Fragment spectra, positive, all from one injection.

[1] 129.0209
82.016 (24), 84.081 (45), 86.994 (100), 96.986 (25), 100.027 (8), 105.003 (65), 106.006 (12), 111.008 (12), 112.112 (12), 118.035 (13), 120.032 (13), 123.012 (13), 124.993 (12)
No confident match or formula. Retention 16 s.

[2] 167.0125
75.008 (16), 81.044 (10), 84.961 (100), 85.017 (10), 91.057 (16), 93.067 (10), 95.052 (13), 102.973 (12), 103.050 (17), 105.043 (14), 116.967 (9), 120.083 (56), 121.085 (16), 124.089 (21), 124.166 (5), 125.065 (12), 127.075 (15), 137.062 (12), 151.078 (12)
Reads as inorganic or metal-containing ion. A better scan would help confirm this. Retention 93 s.

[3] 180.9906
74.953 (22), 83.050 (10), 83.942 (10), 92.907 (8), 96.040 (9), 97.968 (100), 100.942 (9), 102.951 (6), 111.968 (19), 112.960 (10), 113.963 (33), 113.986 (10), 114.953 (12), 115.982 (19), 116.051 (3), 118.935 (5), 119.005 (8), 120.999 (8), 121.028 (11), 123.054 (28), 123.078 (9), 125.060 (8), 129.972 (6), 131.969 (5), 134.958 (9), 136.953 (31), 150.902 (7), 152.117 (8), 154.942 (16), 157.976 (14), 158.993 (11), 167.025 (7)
Reads as inorganic or metal-containing ion. A better scan would help confirm this. Retention 94 s.

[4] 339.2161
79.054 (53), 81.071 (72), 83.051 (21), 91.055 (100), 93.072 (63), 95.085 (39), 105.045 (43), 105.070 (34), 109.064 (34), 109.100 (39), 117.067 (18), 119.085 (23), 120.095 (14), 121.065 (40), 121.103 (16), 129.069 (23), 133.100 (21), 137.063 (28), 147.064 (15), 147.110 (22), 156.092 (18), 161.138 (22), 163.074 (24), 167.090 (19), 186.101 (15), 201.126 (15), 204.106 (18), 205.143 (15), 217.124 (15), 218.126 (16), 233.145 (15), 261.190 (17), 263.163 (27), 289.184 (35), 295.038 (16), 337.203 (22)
Ion formula probably C19H31O5+. Retention 183 s.
Peak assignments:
  79.054 C6H7+
  81.071 C6H9+
  91.055 C7H7+
  93.072 C7H9+
  95.085 C7H11+
  105.070 C8H9+
  109.064 C7H9O+
  119.085 C9H11+
  121.065 C8H9O+
  129.069 C10H9+
  133.100 C10H13+
  147.064 C6H11O4+ (C13H20O lost)
  163.074 C10H11O2+ (C9H20O3 lost)
  167.090 C6H15O5+ (C13H16 lost)
  205.143 C10H21O4+ (C9H10O lost)
  263.163 C16H23O3+ (C3H8O2 lost)
Structure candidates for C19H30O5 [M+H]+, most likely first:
  Shiromodiol diacetate, CC(=O)OC1CC(C)=CCCC2(C)OC2C(OC(C)=O)C1C(C)C, p=20%
  none of these, p=80%

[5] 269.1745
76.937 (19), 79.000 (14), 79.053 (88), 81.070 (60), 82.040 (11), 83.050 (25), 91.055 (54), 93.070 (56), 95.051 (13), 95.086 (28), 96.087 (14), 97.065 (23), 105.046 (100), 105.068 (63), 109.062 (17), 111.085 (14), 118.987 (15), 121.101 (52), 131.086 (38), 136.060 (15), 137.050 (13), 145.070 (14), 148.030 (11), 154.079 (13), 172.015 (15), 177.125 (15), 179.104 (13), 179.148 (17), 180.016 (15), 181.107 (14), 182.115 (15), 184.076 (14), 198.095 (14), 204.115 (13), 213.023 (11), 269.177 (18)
The ion is C15H25O4+. A better scan would help confirm this. Retention 188 s.
Peak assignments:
  79.053 C6H7+ (C9H18O4 lost)
  81.070 C6H9+ (C9H16O4 lost)
  83.050 C5H7O+ (C10H18O3 lost)
  91.055 C7H7+ (C8H18O4 lost)
  93.070 C7H9+ (C8H16O4 lost)
  95.051 C6H7O+ (C9H18O3 lost)
  95.086 C7H11+ (C8H14O4 lost)
  97.065 C6H9O+ (C9H16O3 lost)
  121.101 C9H13+ (C6H12O4 lost)
  131.086 C10H11+ (C5H14O4 lost)
  269.177 C15H25O4+ (precursor)

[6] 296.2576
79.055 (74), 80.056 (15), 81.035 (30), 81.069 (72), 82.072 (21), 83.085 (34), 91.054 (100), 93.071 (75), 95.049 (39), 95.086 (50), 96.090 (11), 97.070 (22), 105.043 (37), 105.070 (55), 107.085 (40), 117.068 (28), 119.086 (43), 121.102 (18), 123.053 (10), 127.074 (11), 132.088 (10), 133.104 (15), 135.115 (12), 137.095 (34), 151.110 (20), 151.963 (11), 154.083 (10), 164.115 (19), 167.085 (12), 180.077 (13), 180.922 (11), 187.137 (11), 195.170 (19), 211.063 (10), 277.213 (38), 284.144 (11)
Ion formula probably C18H34NO2+. Retention 190 s.
Peak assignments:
  79.055 C6H7+
  81.035 C5H5O+
  81.069 C6H9+
  83.085 C6H11+
  91.054 C7H7+
  93.071 C7H9+
  95.049 C6H7O+
  95.086 C7H11+
  105.070 C8H9+ (C10H25NO2 lost)
  107.085 C8H11+ (C10H23NO2 lost)
  119.086 C9H11+ (C9H23NO2 lost)
  121.102 C9H13+ (C9H21NO2 lost)
  127.074 C7H11O2+ (C11H23N lost)
  137.095 C9H13O+ (C9H21NO lost)

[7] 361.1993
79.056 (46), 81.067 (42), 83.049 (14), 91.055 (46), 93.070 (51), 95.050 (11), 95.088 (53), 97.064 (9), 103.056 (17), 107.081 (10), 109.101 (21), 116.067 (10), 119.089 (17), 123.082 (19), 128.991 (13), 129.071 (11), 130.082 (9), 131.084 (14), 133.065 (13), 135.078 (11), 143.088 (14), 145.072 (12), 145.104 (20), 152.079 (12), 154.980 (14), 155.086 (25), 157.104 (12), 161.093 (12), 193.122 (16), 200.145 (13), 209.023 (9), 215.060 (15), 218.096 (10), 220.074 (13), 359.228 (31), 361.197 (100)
The ion is C19H30NaO5+. This ion alone may not settle the call. Retention 201 s.
Peak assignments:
  79.056 C6H7+
  83.049 C5H7O+
  91.055 C7H7+
  93.070 C7H9+
  95.050 C6H7O+
  109.101 C8H13+
  123.082 C8H11O+
  129.071 C10H9+
  133.065 C9H9O+
  135.078 C7H12NaO+
  155.086 C12H11+
  161.093 C9H14NaO+
  361.197 C19H30NaO5+ (precursor)

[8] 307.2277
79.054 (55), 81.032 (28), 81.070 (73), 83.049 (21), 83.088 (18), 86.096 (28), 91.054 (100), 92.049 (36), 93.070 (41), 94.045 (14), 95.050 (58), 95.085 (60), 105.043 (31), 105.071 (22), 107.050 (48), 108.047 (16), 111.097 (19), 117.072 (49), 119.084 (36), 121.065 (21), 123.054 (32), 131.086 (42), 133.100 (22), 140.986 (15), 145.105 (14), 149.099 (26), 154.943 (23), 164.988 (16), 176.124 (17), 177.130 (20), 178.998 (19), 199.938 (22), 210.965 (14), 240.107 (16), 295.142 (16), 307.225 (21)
Small ions: 131.086 C10H11+, 86.096 C5H12N+. Often a marker: 86.096 (leucine or isoleucine immonium); isomers are possible. Retention 207 s.

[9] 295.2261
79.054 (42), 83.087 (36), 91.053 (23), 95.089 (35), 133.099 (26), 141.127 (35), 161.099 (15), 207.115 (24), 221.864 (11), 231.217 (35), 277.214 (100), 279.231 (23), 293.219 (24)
The ion is C18H31O3+. Retention 278 s.

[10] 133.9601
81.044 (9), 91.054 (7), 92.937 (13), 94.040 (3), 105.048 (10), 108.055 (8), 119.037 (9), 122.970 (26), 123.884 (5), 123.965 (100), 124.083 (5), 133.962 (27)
Reads as inorganic or metal-containing ion. A better scan would help confirm this. Retention 365 s.

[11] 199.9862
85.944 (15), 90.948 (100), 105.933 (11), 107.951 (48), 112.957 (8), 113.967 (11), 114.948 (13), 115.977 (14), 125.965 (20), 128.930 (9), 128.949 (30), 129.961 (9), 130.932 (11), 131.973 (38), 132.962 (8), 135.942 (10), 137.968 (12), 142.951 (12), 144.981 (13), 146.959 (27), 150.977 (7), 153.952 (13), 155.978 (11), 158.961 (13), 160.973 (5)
Reads as inorganic or metal-containing ion. A better scan would help confirm this. Retention 396 s.

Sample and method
Species: Mus musculus
Instrument: maXis
Study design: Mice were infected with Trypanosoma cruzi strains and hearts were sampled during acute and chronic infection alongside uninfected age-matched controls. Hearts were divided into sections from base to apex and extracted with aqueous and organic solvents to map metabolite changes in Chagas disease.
Material: heart tissue
Health: uninfected control
Data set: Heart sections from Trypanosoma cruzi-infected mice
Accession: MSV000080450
